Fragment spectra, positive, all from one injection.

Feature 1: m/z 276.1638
strong (>30%): 175.064 274.181 276.160 [precursor]
medium (5-30%): 102.092 [C5H12NO+ (C11H10O2 lost)] 132.042 146.059 [C9H8NO+ (C7H14O2 lost)] 147.069 159.081 [C11H11O+ (C5H11NO2 lost)] 160.071 162.077 163.060 174.086 176.067 177.062 178.056 184.077 186.097 188.072 [C11H10NO2+ (C5H12O lost)] 191.071 [C11H11O3+ (C5H11N lost)] 202.088 [C12H12NO2+ (C4H10O lost)] 214.083 216.102 [C13H14NO2+ (C3H8O lost)] 228.098 243.163 258.141 273.216
weak (<5%): 173.082
Best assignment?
C16H22NO3+; most likely C16H21NO3 as [M+H]+. No structure assigned. Likely class: Quinolines and derivatives. Elutes at 3.9 min.
Ranked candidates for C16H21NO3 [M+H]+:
  0.10 2-heptyl-1,3-dihydroxyquinolin-4-one, CCCCCCCc1c(O)c(=O)c2ccccc2n1O
  0.09 3-hydroxy-2-(7-hydroxyheptyl)-1H-quinolin-4-one, OCCCCCCCc1nc2ccccc2c(O)c1O (in silico)
  0.03 O=c1cc(CCCCCCCO)[nH]c2c(O)cccc12 (in silico)
  0.78 not listed

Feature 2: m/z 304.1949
strong (>30%): 159.068 286.179 [C18H24NO2+ (H2O lost)]
medium (5-30%): 105.037 116.050 [C8H6N+ (C10H20O3 lost)] 120.053 130.065 [C9H8N+ (C9H18O3 lost)] 133.047 134.056 145.055 146.061 [C9H8NO+ (C9H18O2 lost)] 147.065 158.061 [C10H8NO+ (C8H18O2 lost)] 160.071 170.068 172.073 174.061 175.061 176.066 184.066 185.081 186.053 188.067 198.091 199.099 201.081 202.086 [C12H12NO2+ (C6H14O lost)] 212.101 216.093 218.083 [C12H12NO3+ (C6H14 lost)] 226.129 254.158 284.160 287.189 302.176
weak (<5%): 229.110 252.170
What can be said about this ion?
Best ion formula, uncertain: C18H26NO3+. A better scan would help confirm this. Elutes at 4.0 min.

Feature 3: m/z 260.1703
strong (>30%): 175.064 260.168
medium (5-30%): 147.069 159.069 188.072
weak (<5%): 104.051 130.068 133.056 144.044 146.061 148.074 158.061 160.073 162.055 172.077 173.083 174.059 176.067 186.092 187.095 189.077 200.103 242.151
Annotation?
Reads as calcium adduct ion (CaC15H26N+). A better scan would help confirm this. Elutes at 4.0 min.

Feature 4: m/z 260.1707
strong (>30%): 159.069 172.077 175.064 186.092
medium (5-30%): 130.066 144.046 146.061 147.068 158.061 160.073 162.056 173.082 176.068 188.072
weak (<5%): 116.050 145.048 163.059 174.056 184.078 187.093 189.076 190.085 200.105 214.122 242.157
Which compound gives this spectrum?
Reads as calcium adduct ion (CaC15H26N+). Elutes at 4.0 min.

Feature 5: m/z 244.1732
strong (>30%): 159.068 244.171 [precursor]
medium (5-30%): 93.054 158.061 [C10H8NO+ (C6H14 lost)] 160.079 172.076 [C11H10NO+ (C5H12 lost)] 173.084 174.056 184.077 185.088 186.070 242.155
weak (<5%): 175.066
Annotation?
C16H22NO+; most likely C16H21NO as [M+H]+. No structure assigned. Likely class: Quinolines and derivatives. Elutes at 4.0 min.
Ranked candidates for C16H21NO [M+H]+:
  0.36 HHQ, CCCCCCCc1cc(=O)c2ccccc2[nH]1
  0.05 2-(5-methylhexyl)-1H-quinolin-4-one, CC(C)CCCCc1cc(=O)c2ccccc2[nH]1
  0.59 not listed

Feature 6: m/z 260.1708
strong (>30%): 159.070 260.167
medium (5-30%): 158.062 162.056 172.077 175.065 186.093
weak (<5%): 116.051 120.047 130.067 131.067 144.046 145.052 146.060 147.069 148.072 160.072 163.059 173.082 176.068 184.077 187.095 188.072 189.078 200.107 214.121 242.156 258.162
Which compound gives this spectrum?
Reads as calcium adduct ion (CaC15H26N+). Elutes at 4.0 min.

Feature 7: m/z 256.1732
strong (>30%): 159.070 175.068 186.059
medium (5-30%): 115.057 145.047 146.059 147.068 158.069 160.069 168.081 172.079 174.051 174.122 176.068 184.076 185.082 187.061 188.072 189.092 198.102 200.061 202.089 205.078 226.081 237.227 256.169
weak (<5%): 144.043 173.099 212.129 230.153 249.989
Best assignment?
Best ion formula, uncertain: C17H22NO+. Some main peaks are unassigned, so the spectrum may be mixed. Elutes at 4.1 min.

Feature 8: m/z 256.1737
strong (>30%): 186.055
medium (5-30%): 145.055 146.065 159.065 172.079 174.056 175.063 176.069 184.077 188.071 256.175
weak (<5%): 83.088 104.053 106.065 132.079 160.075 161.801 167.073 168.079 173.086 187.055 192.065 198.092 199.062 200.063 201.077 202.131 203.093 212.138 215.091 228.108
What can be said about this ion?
Reads as calcium adduct ion (CaC13H28O2+). Elutes at 4.1 min.

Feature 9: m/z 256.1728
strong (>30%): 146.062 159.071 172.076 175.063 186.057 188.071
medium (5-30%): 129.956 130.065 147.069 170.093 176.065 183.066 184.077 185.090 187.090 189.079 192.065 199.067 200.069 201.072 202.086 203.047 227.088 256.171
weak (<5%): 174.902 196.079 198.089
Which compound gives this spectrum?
Best ion formula, uncertain: C17H22NO+. Some main peaks are unassigned, so the spectrum may be mixed. Elutes at 4.2 min.

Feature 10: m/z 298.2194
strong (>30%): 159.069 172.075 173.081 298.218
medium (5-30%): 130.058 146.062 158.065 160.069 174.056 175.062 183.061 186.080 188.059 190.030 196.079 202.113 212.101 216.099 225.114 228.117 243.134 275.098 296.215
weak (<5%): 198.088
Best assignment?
C20H28NO+; most likely C20H27NO as [M+H]+. No structure assigned. Elutes at 4.3 min.

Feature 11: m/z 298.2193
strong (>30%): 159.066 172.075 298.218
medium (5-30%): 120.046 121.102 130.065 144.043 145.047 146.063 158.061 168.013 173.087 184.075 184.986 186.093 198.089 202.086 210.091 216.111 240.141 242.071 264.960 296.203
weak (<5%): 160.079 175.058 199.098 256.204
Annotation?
Tentatively CCCCCCCCC=CCc1cc(=O)c2ccccc2[nH]1 or a related isomer (C20H27NO, [M+H]+). Elutes at 4.3 min.

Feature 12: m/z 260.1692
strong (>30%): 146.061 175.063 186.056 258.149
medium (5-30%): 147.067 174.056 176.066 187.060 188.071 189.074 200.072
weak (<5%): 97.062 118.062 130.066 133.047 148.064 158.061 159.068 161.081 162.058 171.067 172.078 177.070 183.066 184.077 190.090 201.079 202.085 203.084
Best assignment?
Reads as calcium adduct ion (CaC15H26N+). A better scan would help confirm this. Elutes at 4.3 min.

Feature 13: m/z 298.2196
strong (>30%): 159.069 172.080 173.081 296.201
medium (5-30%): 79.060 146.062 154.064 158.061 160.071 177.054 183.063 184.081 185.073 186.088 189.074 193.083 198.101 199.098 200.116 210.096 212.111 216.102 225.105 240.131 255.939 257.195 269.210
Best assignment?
Best ion formula, uncertain: C20H28NO+. A better scan would help confirm this. Elutes at 4.3 min.

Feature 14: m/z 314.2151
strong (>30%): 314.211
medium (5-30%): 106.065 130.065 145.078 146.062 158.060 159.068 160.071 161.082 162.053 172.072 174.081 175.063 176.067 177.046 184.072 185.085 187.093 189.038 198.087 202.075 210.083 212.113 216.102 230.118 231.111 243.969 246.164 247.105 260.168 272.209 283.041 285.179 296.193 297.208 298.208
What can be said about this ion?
Best ion formula, uncertain: C20H28NO2+. A better scan would help confirm this. Elutes at 4.3 min.

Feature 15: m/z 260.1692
strong (>30%): 175.064 260.167 [precursor]
medium (5-30%): 146.062 147.068 186.055 188.071 [C11H10NO2+ (C5H12 lost)] 258.151
weak (<5%): 105.037 115.057 130.065 132.042 133.052 148.070 158.062 158.960 159.069 162.057 [C9H8NO2+ (C7H14 lost)] 168.080 172.071 174.056 [C10H8NO2+ (C6H14 lost)] 176.067 177.088 187.064 189.076 198.092 200.069 201.075 202.086 [C12H12NO2+ (C4H10 lost)] 204.103 212.148
What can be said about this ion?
C16H22NO2+; most likely C16H21NO2 as [M+H]+. No structure assigned. Elutes at 4.4 min.
Ranked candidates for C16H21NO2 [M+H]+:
  0.24 2-heptyl-3-hydroxy-4(1H)-Quinolone, CCCCCCCc1nc2ccccc2c(O)c1O
  0.76 not listed

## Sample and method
Source: Pseudomonas aeruginosa
MS platform: microTOF LC
Extract: ethyl acetate/methanol
Strain: PA14
Genotype: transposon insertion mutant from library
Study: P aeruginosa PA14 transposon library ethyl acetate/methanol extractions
